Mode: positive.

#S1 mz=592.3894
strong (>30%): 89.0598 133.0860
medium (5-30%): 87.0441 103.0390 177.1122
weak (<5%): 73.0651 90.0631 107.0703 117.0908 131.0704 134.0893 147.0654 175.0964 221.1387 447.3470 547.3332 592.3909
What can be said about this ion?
Ion C26H58NO13+, likely [M+NH4]+ of C26H54O13; structure open. Class: Organooxygen compounds. Confidence 0.77. Observed at 3.0 min.
Peaks:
592.3909: C26H58NO13+ (precursor)
177.1122: C8H17O4+
131.0704: C6H11O3+
103.0390: C4H7O3+
89.0598: C4H9O2+
87.0441: C4H7O2+
Chance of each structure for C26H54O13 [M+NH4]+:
CCOCCOCCOCCOCCOCCOCCOCCOCCOCCOCCOCCOCCO: 43%
OCCOCCOCCOCCOCCOCCCCOCCOCCOCCOCCOCCOCCO: 5%
other: 52%

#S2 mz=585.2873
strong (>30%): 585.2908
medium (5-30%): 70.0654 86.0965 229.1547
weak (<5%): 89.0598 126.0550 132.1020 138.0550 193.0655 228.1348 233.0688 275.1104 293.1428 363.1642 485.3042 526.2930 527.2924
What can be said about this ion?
By mass alone: 138.0550 C7H8NO2+, 132.1020 C6H14NO2+, 89.0598 C4H9O2+, 86.0965 C5H12N+, 70.0654 C4H8N+. Observed at 3.0 min.

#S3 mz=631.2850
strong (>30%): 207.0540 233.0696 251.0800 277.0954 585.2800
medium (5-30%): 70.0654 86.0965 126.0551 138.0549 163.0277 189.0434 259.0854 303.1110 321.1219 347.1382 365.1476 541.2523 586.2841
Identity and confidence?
Neutral losses: CH2O2 to 585.2800. By mass alone: 138.0549 C7H8NO2+, 126.0551 C6H8NO2+, 86.0965 C5H12N+, 70.0654 C4H8N+. Observed at 3.0 min.

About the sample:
Organism: Homo sapiens
Instrument: Q Exactive
Study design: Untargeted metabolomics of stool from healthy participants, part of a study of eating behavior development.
This injection: clinical group: healthy; method: C18 RP-UHPLC, Q Exactive, positive mode; extract: ethanol-water (9:1); material: stool
Study: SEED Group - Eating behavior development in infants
